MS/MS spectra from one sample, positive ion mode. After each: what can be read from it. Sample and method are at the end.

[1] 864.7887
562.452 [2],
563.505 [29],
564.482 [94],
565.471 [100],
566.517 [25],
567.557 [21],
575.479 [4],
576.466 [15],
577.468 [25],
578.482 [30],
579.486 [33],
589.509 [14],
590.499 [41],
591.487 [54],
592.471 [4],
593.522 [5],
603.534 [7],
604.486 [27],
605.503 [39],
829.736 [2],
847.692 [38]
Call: Best ion formula, uncertain: C54H104NO6+. What was isolated is the M+2 isotope of that ion. Estimated probability 0.82. It comes off at 27.9 min.

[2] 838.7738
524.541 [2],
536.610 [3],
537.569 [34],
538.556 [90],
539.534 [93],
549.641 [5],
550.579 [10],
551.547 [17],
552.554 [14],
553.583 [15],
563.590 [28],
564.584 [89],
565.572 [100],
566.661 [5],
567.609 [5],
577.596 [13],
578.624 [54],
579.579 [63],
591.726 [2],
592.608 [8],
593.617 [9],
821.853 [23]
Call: Best ion formula, uncertain: C52H102NO6+. What was isolated is the M+2 isotope of that ion. It comes off at 27.9 min.

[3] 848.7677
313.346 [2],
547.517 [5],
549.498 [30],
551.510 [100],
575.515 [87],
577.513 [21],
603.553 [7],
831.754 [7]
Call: Composition C53H102NO6+; not identified further. It comes off at 27.9 min.

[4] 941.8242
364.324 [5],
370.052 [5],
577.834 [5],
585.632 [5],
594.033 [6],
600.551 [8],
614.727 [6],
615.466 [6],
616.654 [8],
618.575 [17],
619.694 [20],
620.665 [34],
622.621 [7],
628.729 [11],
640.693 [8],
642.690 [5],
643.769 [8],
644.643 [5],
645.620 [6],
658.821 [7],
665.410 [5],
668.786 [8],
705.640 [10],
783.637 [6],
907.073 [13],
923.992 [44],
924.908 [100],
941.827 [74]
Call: Composition C59H109N2O6+; not identified further. Another ion of the same compound would help confirm this. It comes off at 27.9 min.

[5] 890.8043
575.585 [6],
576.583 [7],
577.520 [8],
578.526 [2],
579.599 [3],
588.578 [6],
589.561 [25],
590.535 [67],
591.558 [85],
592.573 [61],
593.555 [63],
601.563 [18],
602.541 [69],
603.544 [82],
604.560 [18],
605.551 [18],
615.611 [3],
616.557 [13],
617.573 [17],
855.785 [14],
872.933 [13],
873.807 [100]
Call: Composition C56H106NO6+; not identified further. What was isolated is the M+2 isotope of that ion. It comes off at 27.9 min.

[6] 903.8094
578.500 [6],
579.507 [11] "C35H67N2O4+",
580.543 [12],
581.533 [11],
582.537 [8],
599.418 [3],
601.526 [4],
602.533 [9] "C35H72NO6+",
603.528 [48] "C34H71N2O6+",
604.521 [100],
605.529 [4],
606.596 [5],
629.542 [4],
630.571 [4],
868.781 [3],
885.860 [4],
886.810 [40] "C56H106N2O5+•"
Call: Best ion formula, uncertain: C56H107N2O6+. Estimated probability 0.89. It comes off at 28.0 min.

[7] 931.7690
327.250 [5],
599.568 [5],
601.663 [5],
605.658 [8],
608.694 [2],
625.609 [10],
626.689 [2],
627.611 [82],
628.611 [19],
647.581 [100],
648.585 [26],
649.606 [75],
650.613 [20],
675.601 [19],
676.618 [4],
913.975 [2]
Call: Composition C59H104NaO6+; not identified further. A better scan would help confirm this. It comes off at 28.0 min.

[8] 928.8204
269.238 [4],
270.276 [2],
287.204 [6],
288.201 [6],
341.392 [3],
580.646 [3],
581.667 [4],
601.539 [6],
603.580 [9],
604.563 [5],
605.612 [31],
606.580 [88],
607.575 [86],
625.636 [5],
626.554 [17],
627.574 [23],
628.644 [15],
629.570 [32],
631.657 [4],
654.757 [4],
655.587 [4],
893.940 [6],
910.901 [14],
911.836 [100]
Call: Best ion formula, uncertain: C59H108NO6+. What was isolated is the M+2 isotope of that ion. It comes off at 28.1 min.

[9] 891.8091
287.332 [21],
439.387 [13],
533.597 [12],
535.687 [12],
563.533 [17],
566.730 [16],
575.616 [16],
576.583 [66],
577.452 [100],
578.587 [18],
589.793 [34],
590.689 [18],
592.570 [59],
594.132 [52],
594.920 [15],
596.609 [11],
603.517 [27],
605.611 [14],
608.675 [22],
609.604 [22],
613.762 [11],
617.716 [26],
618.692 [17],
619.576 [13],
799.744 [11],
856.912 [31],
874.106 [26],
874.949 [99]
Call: Best ion formula, uncertain: C55H107N2O6+. Another ion of the same compound would help confirm this. It comes off at 28.1 min.

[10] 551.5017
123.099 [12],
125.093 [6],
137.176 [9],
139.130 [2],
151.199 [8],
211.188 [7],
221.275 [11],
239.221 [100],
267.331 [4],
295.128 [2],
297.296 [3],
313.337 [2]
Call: Composition C35H67O4+; not identified further. A better scan would help confirm this. It comes off at 28.1 min.

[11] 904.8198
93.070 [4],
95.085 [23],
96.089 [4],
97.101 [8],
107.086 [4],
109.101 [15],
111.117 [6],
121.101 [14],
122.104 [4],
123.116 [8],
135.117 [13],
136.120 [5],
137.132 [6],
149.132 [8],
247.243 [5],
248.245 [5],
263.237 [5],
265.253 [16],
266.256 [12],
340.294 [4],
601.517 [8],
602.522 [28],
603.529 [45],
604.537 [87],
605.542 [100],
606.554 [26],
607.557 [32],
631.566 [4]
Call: Composition C57H108NO6+; not identified further. What was isolated is the M+2 isotope of that ion. It comes off at 28.2 min.

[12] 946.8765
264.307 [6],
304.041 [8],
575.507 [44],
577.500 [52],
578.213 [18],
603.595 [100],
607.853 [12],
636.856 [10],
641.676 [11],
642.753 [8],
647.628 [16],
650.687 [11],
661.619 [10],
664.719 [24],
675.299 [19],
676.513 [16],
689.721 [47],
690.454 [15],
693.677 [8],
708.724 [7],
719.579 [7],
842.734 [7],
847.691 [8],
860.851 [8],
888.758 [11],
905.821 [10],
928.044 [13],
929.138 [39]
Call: Best ion formula, uncertain: C60H116NO6+. It comes off at 28.2 min.

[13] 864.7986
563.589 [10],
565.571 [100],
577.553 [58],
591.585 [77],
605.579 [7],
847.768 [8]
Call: Composition C54H106NO6+; not identified further. A better scan would help confirm this. It comes off at 28.3 min.

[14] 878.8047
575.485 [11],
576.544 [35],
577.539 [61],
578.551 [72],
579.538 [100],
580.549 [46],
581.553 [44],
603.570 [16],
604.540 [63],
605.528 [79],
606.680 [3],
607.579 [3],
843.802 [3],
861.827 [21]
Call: Best ion formula, uncertain: C55H106NO6+. What was isolated is the M+2 isotope of that ion. It comes off at 28.3 min.

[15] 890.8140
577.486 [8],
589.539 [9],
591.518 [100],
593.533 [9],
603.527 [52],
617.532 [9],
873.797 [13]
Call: Composition C56H108NO6+; not identified further. A better scan would help confirm this. It comes off at 28.3 min.

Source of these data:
Source: Homo sapiens
Acquired on: LTQ Velos ETD
Study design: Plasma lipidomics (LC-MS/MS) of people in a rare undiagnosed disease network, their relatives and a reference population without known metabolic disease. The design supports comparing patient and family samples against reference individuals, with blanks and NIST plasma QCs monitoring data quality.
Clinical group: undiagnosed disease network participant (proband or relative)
Material: blood plasma
Method: LC-MS/MS lipidomics positive mode
Study: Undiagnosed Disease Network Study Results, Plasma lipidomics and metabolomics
